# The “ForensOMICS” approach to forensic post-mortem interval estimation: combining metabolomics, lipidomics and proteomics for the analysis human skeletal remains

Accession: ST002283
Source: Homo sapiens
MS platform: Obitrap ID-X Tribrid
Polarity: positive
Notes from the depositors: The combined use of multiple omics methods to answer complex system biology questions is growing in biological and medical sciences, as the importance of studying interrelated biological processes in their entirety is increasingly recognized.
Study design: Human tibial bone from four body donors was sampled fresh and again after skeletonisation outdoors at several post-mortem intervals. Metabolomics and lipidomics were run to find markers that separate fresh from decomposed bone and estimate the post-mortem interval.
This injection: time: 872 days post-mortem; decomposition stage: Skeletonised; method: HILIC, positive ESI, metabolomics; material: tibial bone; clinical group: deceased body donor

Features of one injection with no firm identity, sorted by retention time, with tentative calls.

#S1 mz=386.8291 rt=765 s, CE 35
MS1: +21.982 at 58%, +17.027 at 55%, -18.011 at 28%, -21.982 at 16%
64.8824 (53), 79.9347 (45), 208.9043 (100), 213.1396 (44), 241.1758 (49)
Likely inorganic or metal-containing ion. Estimated probability 0.65.

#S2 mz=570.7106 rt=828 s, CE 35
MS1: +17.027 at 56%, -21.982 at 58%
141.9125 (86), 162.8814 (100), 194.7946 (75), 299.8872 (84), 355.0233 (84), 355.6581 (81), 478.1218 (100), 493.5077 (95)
Likely inorganic or metal-containing ion. Estimated probability 0.65.

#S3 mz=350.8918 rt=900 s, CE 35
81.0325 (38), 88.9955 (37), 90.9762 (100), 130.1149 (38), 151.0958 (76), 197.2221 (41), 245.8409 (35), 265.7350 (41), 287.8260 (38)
Likely inorganic or metal-containing ion. A better scan would help confirm this. Estimated probability 0.78.
